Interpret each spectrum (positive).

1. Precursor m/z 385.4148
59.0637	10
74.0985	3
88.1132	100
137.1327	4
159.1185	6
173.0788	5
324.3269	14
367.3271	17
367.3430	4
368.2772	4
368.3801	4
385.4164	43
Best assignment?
By mass alone: 88.1132 C5H14N+. Candidate ion formulas, none certain: C24H53N2O+, score 0.08. It comes off at 220 s.

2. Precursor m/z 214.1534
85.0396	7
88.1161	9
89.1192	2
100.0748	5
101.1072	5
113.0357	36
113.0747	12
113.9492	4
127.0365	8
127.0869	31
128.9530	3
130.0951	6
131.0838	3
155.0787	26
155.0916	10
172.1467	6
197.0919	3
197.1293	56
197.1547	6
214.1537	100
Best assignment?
Tentative composition C10H20N3O2+. It comes off at 220 s.
Peaks: 214.1537 C10H20N3O2+ (precursor); 197.1293 C10H17N2O2+ (loss of NH3); 127.0869 C6H11N2O+ (loss of C4H9NO); 113.0357 C4H5N2O2+; 101.1072 C5H13N2+; 100.0748 C5H10NO+; 85.0396 C3H5N2O+

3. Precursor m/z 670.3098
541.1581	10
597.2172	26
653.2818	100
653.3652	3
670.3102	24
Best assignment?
Neutral losses: NH3 to 653.2818. Candidate ion formulas, none certain: C32H48NO14+, score 0.48; C36H45N3NaO8+, score 0.09. It comes off at 221 s.

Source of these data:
Source: Rattus norvegicus
Sex: Male
Method: RP LC-QTOF
Strain: high capacity runner (HCR)
Material: plasma
Treatment: untrained control
Time: 14 week of age
Title: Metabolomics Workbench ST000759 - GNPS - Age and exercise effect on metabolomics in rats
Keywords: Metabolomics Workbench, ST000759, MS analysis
